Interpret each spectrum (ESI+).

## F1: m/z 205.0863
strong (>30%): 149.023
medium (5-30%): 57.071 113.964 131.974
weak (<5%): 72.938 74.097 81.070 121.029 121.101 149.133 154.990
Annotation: [M+H-H2O]+ of C12H14O4, probably Monobutyl phthalate, CCCCOC(=O)c1ccccc1C(=O)O. Class: Benzene and substituted derivatives. RT 312 s.
Peaks: 57.071 = C4H9+ (*CCCC); 121.029 = C7H5O2+ (*c1ccccc1C(=O)O); 149.023 = C8H5O3+ (*C(=O)c1ccccc1C(=O)O)
Candidates for C12H14O4 [M+H-H2O]+, with the chance of each: Monobutyl phthalate, CCCCOC(=O)c1ccccc1C(=O)O: 73%; something else: 27%

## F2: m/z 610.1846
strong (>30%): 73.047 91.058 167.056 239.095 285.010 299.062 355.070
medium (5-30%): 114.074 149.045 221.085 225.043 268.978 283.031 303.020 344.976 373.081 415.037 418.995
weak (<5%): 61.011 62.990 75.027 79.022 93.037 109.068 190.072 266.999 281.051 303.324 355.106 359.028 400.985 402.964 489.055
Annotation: Likely siloxane background ion. RT 437 s.

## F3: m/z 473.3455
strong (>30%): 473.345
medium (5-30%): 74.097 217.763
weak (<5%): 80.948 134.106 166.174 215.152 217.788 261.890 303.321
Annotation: The ion is C24H50NaO7+. Another ion of the same compound would help confirm this. RT 321 s.

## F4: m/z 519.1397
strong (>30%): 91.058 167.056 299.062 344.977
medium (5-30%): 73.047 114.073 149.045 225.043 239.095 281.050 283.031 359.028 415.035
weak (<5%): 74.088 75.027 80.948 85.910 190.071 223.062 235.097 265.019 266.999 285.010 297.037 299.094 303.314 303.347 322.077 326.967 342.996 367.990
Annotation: Likely siloxane background ion. RT 397 s.

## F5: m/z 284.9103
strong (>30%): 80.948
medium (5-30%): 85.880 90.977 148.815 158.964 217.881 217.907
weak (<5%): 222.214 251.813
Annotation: Likely inorganic or metal-containing ion. RT 415 s.

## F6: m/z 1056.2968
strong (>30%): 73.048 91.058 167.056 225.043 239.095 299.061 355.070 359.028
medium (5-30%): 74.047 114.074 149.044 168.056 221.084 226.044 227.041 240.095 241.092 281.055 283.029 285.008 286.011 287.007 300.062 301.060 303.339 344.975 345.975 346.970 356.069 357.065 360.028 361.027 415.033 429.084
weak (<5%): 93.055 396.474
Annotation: Likely siloxane background ion. RT 362 s.

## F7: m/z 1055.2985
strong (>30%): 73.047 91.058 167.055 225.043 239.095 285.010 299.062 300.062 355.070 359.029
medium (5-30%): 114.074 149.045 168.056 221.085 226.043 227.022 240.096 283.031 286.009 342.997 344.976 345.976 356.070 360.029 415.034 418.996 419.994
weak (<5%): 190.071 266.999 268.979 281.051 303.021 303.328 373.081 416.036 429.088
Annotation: Likely siloxane background ion. RT 431 s.

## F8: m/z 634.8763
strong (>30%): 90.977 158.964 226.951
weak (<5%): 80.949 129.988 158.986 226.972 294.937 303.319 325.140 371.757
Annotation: Likely inorganic or metal-containing ion. RT 441 s.

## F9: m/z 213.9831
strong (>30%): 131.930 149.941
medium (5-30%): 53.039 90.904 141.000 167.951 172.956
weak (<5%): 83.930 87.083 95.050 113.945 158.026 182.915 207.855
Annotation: Likely inorganic or metal-containing ion. RT 310 s.

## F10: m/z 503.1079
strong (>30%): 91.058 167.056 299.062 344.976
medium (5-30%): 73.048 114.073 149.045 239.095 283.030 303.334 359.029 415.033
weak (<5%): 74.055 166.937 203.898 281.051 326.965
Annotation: Likely siloxane background ion. RT 398 s.

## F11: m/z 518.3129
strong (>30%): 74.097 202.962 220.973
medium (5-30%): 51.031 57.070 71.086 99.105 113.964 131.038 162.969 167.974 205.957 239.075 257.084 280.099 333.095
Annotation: Small ions: 71.086 C5H11+, 57.070 C4H9+. RT 309 s.

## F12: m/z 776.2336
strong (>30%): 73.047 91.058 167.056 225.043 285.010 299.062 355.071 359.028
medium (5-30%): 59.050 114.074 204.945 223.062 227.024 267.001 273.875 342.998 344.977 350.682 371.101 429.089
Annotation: Likely siloxane background ion. RT 368 s.

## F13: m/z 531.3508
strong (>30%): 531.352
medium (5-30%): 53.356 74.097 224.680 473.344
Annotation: Ion formula probably C31H48NO6+. What was isolated is the M+1 isotope of that ion. RT 319 s.

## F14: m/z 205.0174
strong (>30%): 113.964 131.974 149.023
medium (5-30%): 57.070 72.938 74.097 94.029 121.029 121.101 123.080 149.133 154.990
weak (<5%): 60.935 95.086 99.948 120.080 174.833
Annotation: Likely inorganic or metal-containing ion. RT 313 s.

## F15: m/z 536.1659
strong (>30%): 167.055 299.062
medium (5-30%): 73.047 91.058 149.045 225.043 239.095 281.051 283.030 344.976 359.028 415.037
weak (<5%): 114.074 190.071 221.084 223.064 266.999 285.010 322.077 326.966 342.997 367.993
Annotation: Likely siloxane background ion. RT 397 s.

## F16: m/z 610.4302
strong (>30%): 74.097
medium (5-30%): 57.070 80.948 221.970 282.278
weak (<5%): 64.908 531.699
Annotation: Small ions: 74.097 C4H12N+, 57.070 C4H9+. RT 329 s.

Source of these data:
Study design: Bacillus subtilis was exposed to the antibiotics sulfamethoxazole and sulfadimethoxine and the pesticide asulam to look for biotransformation products. Chemical proportionality analysis was used to link parent compounds to their metabolites. Controls without xenobiotic were run alongside.
Run type: blank
Study: ChemProp2-Xenobiotic Metabolism
Keywords: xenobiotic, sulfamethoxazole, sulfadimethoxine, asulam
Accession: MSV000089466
